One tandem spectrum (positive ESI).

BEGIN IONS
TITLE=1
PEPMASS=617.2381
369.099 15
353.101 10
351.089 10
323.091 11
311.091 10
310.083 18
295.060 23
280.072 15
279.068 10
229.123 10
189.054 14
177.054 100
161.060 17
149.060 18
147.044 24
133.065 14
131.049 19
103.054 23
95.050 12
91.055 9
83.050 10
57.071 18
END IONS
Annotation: Best ion formula, uncertain: C35H37O10+. Confidence 0.57. CE 27.5.
Annotated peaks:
- 323.091 C19H15O5+
- 311.091 C18H15O5+
- 310.083 C18H14O5+•
- 295.060 C17H11O5+
- 229.123 C15H17O2+
- 189.054 C11H9O3+
- 177.054 C10H9O3+
- 161.060 C10H9O2+
- 149.060 C9H9O2+
- 147.044 C9H7O2+
- 133.065 C9H9O+
- 131.049 C9H7O+
- 103.054 C8H7+
- 95.050 C6H7O+
- 91.055 C7H7+
- 83.050 C5H7O+
- 57.071 C4H9+

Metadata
Study organism: Ginkgo biloba
Mass spectrometer: Q Exactive
Study: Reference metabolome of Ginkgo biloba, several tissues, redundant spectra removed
